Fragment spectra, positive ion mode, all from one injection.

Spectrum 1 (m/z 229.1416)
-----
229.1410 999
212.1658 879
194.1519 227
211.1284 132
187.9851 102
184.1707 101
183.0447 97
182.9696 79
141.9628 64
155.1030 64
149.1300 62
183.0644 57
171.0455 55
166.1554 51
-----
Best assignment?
Ion formula probably C10H22NaO4+. This ion alone may not settle the call. Eluted at 14.0 min.

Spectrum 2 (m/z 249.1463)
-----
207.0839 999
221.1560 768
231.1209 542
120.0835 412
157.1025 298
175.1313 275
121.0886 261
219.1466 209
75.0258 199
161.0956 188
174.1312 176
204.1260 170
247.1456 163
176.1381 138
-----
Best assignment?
Peaks explained: 221.1560 C14H21O2+, 161.0956 C11H13O+, 157.1025 C12H13+. Ion formula probably C15H21O3+. Eluted at 14.0 min.

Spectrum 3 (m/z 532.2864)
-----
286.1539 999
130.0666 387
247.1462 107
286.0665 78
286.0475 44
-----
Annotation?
Ion formula probably C30H38N5O4+. Confidence 0.64. Eluted at 14.0 min.

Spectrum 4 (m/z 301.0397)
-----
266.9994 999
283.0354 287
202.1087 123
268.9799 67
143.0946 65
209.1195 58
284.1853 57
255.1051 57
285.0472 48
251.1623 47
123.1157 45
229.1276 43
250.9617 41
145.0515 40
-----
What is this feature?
Likely siloxane background ion. Confidence 0.95. Eluted at 14.0 min.

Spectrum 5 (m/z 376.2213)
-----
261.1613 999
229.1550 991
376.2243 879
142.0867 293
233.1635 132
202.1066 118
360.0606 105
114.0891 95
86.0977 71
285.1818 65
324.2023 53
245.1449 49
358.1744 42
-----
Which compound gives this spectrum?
C20H30N3O4+; most likely C20H29N3O4 as [M+H]+. No structure assigned. Confidence 0.82. Eluted at 14.0 min.
Chance of each structure for C20H29N3O4 [M+H]+: CC(C)C(C(=O)N1CCCC1C(=O)O)N(C)C(=O)C(N)Cc1ccccc1 (in silico): 0.20; not listed: 0.80

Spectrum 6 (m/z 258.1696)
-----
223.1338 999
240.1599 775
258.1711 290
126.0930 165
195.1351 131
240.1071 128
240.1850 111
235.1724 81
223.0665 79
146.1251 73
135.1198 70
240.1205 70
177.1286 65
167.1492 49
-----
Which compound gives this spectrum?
Losses from the precursor: H2O to 240.1599, H2O + NH3 to 223.1338. Fragments: 240.1599 C13H22NO3+, 223.1338 C13H19O3+. Ion formula probably C13H24NO4+. Confidence 0.83. Eluted at 14.1 min.

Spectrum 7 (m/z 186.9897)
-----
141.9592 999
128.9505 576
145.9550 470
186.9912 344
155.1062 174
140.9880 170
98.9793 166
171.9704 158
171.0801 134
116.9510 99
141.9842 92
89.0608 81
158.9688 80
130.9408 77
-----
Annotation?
Likely inorganic or metal-containing ion. Confidence 0.80. Eluted at 14.1 min.

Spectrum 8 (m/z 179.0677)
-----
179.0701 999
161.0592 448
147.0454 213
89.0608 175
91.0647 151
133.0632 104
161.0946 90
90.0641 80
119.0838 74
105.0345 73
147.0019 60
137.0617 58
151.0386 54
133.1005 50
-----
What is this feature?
Losses from the precursor: H2O to 161.0592, C2H4 to 151.0386, CH2O2 to 133.0632. Ion formula probably C10H11O3+. Confidence 0.86. Eluted at 14.1 min.
Chance of each structure for C10H10O3 [M+H]+: Coniferyl aldehyde, COc1cc(C=CC=O)ccc1O: 0.07; 3-methoxy-3,4-dihydroisochromen-1-one, COC1Cc2ccccc2C(=O)O1: 0.04; 3-(2-hydroxy-3-methoxyphenyl)prop-2-enal, COc1cccc(C=CC=O)c1O: 0.03; 4-Methoxycinnamic acid, COc1ccc(C=CC(=O)O)cc1: 0.03; not listed: 0.83

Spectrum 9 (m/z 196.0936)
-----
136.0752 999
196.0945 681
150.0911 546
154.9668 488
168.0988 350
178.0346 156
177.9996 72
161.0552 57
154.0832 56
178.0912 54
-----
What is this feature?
Losses from the precursor: CH2O2 to 150.0911, C2H4O2 to 136.0752. Formula: undetermined. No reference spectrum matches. Eluted at 14.1 min.

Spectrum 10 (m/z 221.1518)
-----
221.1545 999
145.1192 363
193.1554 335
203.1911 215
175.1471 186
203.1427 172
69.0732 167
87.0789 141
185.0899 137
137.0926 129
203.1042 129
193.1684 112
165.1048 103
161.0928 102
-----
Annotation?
Losses from the precursor: H2O to 203.1427, CH2O2 to 175.1471. Ion formula probably C14H21O2+. Eluted at 14.1 min.

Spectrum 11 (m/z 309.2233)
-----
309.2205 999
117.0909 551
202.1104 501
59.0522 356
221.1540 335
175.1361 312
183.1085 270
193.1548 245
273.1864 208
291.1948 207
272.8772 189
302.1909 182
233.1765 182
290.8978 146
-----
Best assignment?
Formula: undetermined. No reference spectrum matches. Eluted at 14.1 min.

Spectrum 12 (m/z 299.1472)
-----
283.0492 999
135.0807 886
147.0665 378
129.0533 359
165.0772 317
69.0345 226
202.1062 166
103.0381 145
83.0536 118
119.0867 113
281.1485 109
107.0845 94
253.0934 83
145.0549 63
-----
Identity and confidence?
Losses from the precursor: C6H12O6 to 119.0867. C13H24NaO6+; most likely C13H24O6 as [M+Na]+. No structure assigned. This ion alone may not settle the call. Confidence 0.78. Eluted at 14.1 min.

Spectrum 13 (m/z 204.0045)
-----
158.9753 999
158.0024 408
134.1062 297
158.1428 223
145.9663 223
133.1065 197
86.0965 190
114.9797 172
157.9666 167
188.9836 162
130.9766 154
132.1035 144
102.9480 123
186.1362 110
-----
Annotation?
Likely inorganic or metal-containing ion. A better scan would help confirm this. Confidence 0.75. Eluted at 14.2 min.

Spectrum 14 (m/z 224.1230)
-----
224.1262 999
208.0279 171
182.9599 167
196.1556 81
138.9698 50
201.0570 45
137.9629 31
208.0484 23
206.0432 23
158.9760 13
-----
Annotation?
The ion is C10H19NNaO3+. This ion alone may not settle the call. Eluted at 14.2 min.

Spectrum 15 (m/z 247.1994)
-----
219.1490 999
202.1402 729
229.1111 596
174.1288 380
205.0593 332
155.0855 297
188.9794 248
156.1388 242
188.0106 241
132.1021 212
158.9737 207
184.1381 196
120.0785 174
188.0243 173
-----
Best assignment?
Losses from the precursor: C3H9NO2 to 156.1388. Formula: undetermined. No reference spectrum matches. Eluted at 14.2 min.

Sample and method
Acquired on: TripleTOF 5600
Preparation in this study: Cell-free supernatant lyophilized, extracted with cold acetone, resuspended in water:acetonitrile 95:5. Phenyl-Hexyl nanoLC, TripleTOF 5600+ ESI positive, data-dependent acquisition.
Treatment: 1 M NaCl (optimal)
Method: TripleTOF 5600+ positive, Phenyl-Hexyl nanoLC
Material: culture medium
Run type: medium control
Study: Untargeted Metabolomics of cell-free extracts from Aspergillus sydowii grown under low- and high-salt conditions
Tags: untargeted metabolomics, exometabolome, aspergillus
